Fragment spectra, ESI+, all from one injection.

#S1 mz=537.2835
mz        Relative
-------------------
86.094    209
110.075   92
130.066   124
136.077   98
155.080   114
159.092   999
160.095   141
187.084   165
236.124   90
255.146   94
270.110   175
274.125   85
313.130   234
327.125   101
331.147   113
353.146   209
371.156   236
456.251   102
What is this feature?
No formula scored well. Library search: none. Observed at 3.4 min.

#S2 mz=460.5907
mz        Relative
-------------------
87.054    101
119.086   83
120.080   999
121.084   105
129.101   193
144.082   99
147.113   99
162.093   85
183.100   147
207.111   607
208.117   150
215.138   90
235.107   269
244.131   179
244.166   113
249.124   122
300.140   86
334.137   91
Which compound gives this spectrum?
Low-mass fragments fit 119.086 C9H11+, 87.054 C3H7N2O+. No formula scored well. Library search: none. Observed at 3.7 min.

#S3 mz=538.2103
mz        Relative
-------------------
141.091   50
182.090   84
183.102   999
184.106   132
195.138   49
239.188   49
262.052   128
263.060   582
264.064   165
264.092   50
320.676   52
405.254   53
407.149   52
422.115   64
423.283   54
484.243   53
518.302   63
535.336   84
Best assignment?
Tentative composition C22H36NO14+. (p = 0.56). Observed at 5.1 min.
Fragment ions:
  141.091: C8H13O2+
  183.102: C10H15O3+
  195.138: C12H19O2+
  263.060: C6H15O11+

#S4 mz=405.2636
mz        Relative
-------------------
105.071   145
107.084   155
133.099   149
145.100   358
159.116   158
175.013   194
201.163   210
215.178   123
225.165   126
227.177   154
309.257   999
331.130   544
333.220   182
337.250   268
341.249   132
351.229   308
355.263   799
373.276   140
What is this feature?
C24H37O5+; most likely C24H36O5 as [M+H]+. No structure assigned. Likely class: Steroids and steroid derivatives. (p = 0.74). Observed at 5.6 min.
Fragment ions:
  105.071: C8H9+
  107.084: C8H11+
  145.100: C11H13+
  159.116: C12H15+
  201.163: C15H21+
  215.178: C16H23+
  227.177: C17H23+
  309.257: C23H33+
  333.220: C24H29O+
  341.249: C23H33O2+
  351.229: C24H31O2+
Ranked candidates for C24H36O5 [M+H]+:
  15% 2beta,3beta-Dihydroxy-6-oxo-5alpha-chol-7-en-24-oic acid, CC(CCC(=O)O)C1CCC2C3=CC(=O)C4CC(O)C(O)CC4(C)C3CCC21C
  4% 3a-7,12-diketo-cholanic-acid, CC(CCC(=O)O)C1CCC2C3C(=O)CC4CC(O)CCC4(C)C3CC(=O)C12C
  4% 7beta-hydroxy-3,12-dioxo-5beta-cholan-24-oate, CC(CCC(=O)O)C1CCC2C3C(O)CC4CC(=O)CCC4(C)C3CC(=O)C12C
  4% 3alpha-Hydroxy-1,7-dioxo-5beta-cholan-24-oic Acid, CC(CCC(=O)O)C1CCC2C3C(=O)CC4CC(O)CC(=O)C4(C)C3CCC12C
  73% not listed

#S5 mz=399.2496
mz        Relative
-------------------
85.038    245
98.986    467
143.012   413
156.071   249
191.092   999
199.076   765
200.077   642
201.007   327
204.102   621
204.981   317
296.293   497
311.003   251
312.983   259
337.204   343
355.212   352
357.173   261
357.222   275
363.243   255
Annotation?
Tentative composition C18H40O7P+. This scan alone may not settle the call. Some main peaks are unassigned, so the spectrum may be mixed. Observed at 6.7 min.

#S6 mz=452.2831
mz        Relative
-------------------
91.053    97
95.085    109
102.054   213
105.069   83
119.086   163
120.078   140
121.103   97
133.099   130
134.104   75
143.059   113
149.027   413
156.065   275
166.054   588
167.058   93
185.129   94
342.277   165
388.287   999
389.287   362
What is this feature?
C25H42NO4S+; most likely C25H41NO4S as [M+H]+. No structure assigned. Observed at 6.7 min.

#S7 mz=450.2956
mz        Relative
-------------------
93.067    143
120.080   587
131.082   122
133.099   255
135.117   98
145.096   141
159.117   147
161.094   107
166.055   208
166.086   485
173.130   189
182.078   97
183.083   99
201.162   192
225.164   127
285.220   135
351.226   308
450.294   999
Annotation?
Likely the lipid FA 22:6 amide of valine (C27H41NO3, [M+Na]+). Another ion of the same compound would help confirm this. (p = 0.71). Observed at 7.7 min.
Fragment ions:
  120.080: C8H10N+
  135.117: C10H15+
  159.117: C12H15+
  161.094: C11H13O+
  166.086: C9H12NO2+
  182.078: C7H13NNaO3+
  201.162: C15H21+
  225.164: C17H21+
  351.226: C22H32NaO2+
  450.294: precursor

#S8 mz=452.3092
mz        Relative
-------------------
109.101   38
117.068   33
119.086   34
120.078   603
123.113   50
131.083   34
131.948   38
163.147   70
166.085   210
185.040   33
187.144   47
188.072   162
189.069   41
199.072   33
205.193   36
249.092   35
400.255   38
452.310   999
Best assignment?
Tentative composition C27H43NNaO3+. Another ion of the same compound would help confirm this. (p = 0.81). Observed at 8.3 min.
Fragment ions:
  109.101: C8H13+
  120.078: C6H11NNa+
  163.147: C12H19+
  166.085: C9H12NO2+
  189.069: C15H9+
  199.072: C11H12NaO2+
  452.310: precursor

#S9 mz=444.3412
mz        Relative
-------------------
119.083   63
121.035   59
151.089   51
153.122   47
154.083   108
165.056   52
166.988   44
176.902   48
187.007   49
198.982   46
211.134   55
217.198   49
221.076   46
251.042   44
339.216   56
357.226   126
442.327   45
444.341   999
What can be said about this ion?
Tentative composition C26H47NNaO3+. Another ion of the same compound would help confirm this. Observed at 8.4 min.

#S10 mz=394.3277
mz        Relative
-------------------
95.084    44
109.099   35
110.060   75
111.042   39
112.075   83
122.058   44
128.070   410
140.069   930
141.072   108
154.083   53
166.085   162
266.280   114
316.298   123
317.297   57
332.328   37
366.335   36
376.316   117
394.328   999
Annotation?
Composition C24H44NO3+; not identified further. Observed at 8.5 min.

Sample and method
Species: Mus musculus
Instrument: impact
Study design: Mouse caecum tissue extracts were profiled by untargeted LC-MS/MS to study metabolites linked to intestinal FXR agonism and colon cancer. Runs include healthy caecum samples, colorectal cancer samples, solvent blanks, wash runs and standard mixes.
Run details: extract: methanol-water (1:1); method: C18 RP-UHPLC, Bruker Maxis Impact, positive ESI; material: caecum tissue; health: healthy
Project: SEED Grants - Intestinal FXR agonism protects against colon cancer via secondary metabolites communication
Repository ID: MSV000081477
